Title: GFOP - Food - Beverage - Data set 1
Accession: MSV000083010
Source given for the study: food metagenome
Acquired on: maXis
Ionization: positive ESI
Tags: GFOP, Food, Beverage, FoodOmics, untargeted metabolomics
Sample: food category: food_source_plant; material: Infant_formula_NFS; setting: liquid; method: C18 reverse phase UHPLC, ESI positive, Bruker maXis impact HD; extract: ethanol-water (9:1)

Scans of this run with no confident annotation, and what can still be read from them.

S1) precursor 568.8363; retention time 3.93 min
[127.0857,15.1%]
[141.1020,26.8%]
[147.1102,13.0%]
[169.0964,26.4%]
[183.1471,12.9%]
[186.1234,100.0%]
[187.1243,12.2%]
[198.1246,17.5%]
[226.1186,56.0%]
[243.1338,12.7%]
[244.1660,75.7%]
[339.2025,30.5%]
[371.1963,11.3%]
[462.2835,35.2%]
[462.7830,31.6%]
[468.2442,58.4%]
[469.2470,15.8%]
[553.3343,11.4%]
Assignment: Unassigned.

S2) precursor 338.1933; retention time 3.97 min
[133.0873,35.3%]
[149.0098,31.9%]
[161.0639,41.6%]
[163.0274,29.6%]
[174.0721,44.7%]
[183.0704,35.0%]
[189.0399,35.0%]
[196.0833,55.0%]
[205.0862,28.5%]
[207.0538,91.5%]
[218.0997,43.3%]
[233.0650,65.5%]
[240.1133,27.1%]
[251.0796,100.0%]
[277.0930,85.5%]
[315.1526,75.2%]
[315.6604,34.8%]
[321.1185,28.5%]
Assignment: Composition C18H28NO5+; not identified further. This scan alone may not settle the call.

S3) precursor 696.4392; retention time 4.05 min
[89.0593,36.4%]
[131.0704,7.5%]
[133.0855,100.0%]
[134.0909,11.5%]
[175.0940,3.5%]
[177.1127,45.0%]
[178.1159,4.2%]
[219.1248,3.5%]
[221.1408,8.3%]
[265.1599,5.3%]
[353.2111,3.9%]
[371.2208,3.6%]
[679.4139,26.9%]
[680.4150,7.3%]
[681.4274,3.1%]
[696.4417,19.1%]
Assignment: [M+NH4]+ of C30H62O16, probably HO-PEG15-OH, OCCOCCOCCOCCOCCOCCOCCOCCOCCOCCOCCOCCOCCOCCOCCO. (p = 0.75).
Chance of each structure for C30H62O16 [M+NH4]+: HO-PEG15-OH, OCCOCCOCCOCCOCCOCCOCCOCCOCCOCCOCCOCCOCCOCCOCCO (75%); none of these (25%)
Peak formulas, by exact mass: m/z 696.4417 C30H66NO16+ precursor; m/z 679.4139 C30H63O16+ (loss of NH3); m/z 265.1599 C19H21O+; m/z 177.1127 C8H17O4+; m/z 133.0855 C6H13O3+; m/z 131.0704 C6H11O3+; m/z 89.0593 C4H9O2+

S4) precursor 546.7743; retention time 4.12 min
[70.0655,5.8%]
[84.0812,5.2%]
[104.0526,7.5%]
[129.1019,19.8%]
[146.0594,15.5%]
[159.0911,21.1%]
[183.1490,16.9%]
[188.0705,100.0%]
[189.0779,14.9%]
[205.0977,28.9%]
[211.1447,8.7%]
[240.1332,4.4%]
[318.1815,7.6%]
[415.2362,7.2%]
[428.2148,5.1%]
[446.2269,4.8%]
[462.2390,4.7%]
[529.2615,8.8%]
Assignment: Small ions: 84.0812 C5H10N+, 70.0655 C4H8N+.

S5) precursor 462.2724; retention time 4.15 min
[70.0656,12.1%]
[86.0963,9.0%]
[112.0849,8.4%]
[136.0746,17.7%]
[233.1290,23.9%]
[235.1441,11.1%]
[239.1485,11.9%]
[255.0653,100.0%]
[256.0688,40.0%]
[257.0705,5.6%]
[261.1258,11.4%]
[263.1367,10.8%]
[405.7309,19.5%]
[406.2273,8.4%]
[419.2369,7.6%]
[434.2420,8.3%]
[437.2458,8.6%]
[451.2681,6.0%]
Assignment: Small ions: 86.0963 C5H12N+, 70.0656 C4H8N+.

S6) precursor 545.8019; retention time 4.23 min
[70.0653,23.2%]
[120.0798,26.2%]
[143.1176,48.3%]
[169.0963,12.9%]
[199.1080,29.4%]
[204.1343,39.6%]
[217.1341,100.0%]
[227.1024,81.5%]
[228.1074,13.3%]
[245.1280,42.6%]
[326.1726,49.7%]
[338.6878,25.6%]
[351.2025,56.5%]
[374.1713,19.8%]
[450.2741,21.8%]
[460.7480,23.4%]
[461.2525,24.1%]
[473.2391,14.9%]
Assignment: Small ions: 70.0653 C4H8N+. Possible markers: 70.0653 (proline immonium).

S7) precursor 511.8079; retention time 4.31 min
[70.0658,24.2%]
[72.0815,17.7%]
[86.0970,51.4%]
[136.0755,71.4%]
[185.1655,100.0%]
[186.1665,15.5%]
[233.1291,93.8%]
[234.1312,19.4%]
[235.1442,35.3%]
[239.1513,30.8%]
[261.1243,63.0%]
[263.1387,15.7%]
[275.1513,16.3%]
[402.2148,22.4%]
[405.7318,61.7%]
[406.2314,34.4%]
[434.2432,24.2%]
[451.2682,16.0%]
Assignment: Small ions: 86.0970 C5H12N+, 72.0815 C4H10N+, 70.0658 C4H8N+. Possible markers: 86.0970 (leucine or isoleucine immonium), 70.0658 (proline immonium).

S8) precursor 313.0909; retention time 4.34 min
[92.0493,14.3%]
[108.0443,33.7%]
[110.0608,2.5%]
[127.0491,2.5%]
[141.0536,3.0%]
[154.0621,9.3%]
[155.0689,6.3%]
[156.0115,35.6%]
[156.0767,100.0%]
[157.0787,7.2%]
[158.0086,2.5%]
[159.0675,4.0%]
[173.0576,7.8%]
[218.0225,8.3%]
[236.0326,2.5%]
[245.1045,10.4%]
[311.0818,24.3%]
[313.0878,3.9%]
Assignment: Small ions: 92.0493 C6H6N+. Tentative formulas, best first: C13H12F3N4O2+ 0.14.
